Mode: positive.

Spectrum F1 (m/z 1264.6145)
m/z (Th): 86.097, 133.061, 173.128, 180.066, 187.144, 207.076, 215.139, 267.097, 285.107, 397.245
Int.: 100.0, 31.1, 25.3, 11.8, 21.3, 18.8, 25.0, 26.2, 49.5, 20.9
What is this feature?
Small ions: 173.128 C8H17N2O2+, 86.097 C5H12N+. RT = 175 s

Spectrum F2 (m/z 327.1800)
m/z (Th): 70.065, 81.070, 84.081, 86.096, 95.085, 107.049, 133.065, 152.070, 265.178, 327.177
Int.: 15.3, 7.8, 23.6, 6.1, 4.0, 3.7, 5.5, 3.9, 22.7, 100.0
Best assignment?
Formula candidates: C18H23N4O2+ 0.13. Small ions: 152.070 C8H10NO2+, 107.049 C7H7O+, 95.085 C7H11+, 86.096 C5H12N+, 84.081 C5H10N+, 81.070 C6H9+, 70.065 C4H8N+. RT = 176 s

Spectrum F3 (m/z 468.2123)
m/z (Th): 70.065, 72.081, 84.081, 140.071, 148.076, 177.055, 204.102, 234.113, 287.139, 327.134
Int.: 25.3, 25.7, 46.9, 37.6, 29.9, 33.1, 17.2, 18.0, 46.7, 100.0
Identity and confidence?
Small ions: 140.071 C7H10NO2+, 84.081 C5H10N+, 70.065 C4H8N+. RT = 186 s

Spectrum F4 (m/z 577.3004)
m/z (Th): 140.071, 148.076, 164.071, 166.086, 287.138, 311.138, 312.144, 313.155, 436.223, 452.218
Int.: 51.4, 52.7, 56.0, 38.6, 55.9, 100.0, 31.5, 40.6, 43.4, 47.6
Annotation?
Ion formula probably C32H41N4O6+. Confidence 0.58. RT = 225 s.
Peak formulas, by exact mass: 452.218 = C25H30N3O5+ | 436.223 = C25H30N3O4+ | 313.155 = C18H21N2O3+ | 311.138 = C18H19N2O3+ | 287.138 = C16H19N2O3+ | 166.086 = C9H12NO2+ | 164.071 = C9H10NO2+ | 148.076 = C9H10NO+ | 140.071 = C7H10NO2+

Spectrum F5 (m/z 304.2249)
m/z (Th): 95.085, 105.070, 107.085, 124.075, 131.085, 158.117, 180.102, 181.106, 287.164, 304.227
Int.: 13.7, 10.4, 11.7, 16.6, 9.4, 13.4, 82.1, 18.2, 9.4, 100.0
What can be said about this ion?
Ion formula probably C19H30NO2+. Confidence 0.79. RT = 234 s.
Peak formulas, by exact mass: 304.227 = C19H30NO2+ (precursor) | 180.102 = C10H14NO2+ | 158.117 = C8H16NO2+ | 131.085 = C10H11+ | 124.075 = C7H10NO+ | 107.085 = C8H11+ | 105.070 = C8H9+ | 95.085 = C7H11+

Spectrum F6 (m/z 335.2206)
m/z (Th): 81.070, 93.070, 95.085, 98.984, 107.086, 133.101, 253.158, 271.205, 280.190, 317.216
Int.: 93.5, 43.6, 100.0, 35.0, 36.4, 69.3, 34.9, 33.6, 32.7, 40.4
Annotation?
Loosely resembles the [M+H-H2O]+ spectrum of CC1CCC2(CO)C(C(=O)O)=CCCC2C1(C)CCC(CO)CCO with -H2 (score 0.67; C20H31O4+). Formula candidates: C20H31O4+ 0.81. Under C20H31O4+: fragment formulas: 271.205 C19H27O+, 253.158 C18H21O+, 133.101 C10H13+, 107.086 C8H11+, 95.085 C7H11+, 93.070 C7H9+, 81.070 C6H9+. Mass differences fit CH2O2 + H2O to 271.205. RT = 249 s

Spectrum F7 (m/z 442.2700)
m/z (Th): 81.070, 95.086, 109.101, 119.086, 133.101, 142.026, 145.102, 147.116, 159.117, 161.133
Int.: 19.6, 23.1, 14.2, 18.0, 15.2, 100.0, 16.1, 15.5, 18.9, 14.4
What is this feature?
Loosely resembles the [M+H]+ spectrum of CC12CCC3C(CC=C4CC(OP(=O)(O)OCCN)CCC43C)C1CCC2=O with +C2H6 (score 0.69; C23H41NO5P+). Formula candidates: C25H36N3O4+ 0.30; C23H41NO5P+ 0.16. Small ions: 161.133 C12H17+, 159.117 C12H15+, 147.116 C11H15+, 145.102 C11H13+, 133.101 C10H13+, 119.086 C9H11+, 109.101 C8H13+, 95.086 C7H11+, 81.070 C6H9+. RT = 269 s

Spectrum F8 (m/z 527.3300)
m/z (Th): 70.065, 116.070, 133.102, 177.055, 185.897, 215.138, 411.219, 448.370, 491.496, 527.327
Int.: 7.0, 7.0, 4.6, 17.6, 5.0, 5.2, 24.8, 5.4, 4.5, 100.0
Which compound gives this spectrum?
Small ions: 116.070 C5H10NO2+, 70.065 C4H8N+. RT = 283 s

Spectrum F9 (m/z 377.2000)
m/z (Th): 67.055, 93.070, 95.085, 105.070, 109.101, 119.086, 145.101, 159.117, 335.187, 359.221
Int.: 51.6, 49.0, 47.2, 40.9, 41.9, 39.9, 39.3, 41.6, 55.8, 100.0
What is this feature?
Small ions: 159.117 C12H15+, 145.101 C11H13+, 119.086 C9H11+, 109.101 C8H13+, 105.070 C8H9+, 95.085 C7H11+, 93.070 C7H9+, 67.055 C5H7+. RT = 302 s

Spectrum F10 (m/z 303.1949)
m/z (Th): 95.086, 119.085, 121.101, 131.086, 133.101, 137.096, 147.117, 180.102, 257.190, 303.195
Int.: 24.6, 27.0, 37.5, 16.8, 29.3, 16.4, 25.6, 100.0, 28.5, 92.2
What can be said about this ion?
Ion formula probably C19H27O3+. A better scan would help confirm this. Confidence 0.75. RT = 334 s.
Possible structures for C19H26O3 [M+H]+ (probability): caribenol A, CC1=CC2CC(C)C3CCC(C)C4=C3C(O)(OC4=O)C2(C)C1 (0.09) | CC1CC2OC(=O)C3CCCC(C)(C1CCc1ccoc1)C23 (0.05) | CC1=CC2(C)C(C1)CC(C)C1CCC(C)C3=C1C2(O)OC3=O (0.03) | not listed (0.83)
Peak formulas, by exact mass: 303.195 = C19H27O3+ (precursor) | 257.190 = C18H25O+ (loss of CH2O2) | 147.117 = C11H15+ | 137.096 = C9H13O+ | 133.101 = C10H13+ | 131.086 = C10H11+ | 121.101 = C9H13+ | 119.085 = C9H11+ | 95.086 = C7H11+

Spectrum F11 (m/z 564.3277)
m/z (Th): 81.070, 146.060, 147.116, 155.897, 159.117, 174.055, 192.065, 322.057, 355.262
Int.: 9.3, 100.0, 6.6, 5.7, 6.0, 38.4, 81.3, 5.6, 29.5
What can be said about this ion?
Formula candidates: C29H46N3O8+ 0.35; C27H51NO9P+ 0.31. Small ions: 159.117 C12H15+, 147.116 C11H15+, 81.070 C6H9+. RT = 355 s

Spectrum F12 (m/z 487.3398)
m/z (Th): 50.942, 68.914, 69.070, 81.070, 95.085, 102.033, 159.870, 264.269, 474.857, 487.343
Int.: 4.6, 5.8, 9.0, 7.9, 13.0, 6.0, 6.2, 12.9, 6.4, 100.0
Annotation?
Ion formula probably C30H47O5+. A better scan would help confirm this. RT = 360 s

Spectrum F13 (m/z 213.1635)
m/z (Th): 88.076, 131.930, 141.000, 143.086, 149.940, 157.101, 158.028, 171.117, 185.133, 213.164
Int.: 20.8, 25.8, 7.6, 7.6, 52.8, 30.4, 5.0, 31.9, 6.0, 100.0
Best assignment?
Composition C16H21+; not identified further. RT = 385 s

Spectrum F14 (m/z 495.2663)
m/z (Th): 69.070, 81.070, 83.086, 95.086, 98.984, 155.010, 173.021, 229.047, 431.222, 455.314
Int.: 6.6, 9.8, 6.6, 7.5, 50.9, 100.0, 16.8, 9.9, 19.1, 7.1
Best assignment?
Small ions: 95.086 C7H11+, 83.086 C6H11+, 81.070 C6H9+, 69.070 C5H9+. RT = 407 s

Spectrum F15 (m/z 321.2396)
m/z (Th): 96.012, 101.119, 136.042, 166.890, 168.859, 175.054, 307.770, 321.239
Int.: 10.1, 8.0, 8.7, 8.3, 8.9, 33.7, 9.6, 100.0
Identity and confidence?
Composition C18H34NaO3+; not identified further. Another ion of the same compound would help confirm this. RT = 436 s

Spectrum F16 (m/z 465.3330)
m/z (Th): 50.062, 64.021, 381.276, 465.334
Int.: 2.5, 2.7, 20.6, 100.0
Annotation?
Ion formula probably C29H46NaO3+. Confidence 0.51. RT = 455 s.
Possible structures for C29H46O3 [M+Na]+ (probability): Testosterone decanoate, CCCCCCCCCC(=O)OC1CCC2C3CCC4=CC(=O)CCC4(C)C3CCC12C (0.26) | not listed (0.74)
Peak formulas, by exact mass: 465.334 = C29H46NaO3+ (precursor) | 381.276 = C24H38NaO2+ (loss of C5H8O)

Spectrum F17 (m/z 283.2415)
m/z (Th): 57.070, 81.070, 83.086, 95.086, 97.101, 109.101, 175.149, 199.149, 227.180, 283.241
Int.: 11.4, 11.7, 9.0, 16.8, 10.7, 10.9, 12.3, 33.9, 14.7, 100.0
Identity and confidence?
Ion formula probably C21H31+. Confidence 0.75. RT = 486 s.
Peak formulas, by exact mass: 283.241 = C21H31+ (precursor) | 199.149 = C15H19+ (loss of C6H12) | 175.149 = C13H19+ | 109.101 = C8H13+ | 97.101 = C7H13+ | 95.086 = C7H11+ | 83.086 = C6H11+ | 81.070 = C6H9+ | 57.070 = C4H9+

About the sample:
Species: Mus musculus
Instrument: Q Exactive
Study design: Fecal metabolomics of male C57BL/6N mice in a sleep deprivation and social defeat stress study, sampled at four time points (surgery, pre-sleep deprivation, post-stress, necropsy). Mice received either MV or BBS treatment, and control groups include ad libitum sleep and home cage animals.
Run details: time: pre sleep deprivation; material: stool; extract: methanol-water (1:1); latitude and longitude as deposited: 42.06 N, 87.67 W; treatment: MV; strain: C57BL/6N; sleep: ad libitum; method: C18 reverse phase, positive mode, Q Exactive
Data set: ONR Primary - Stool
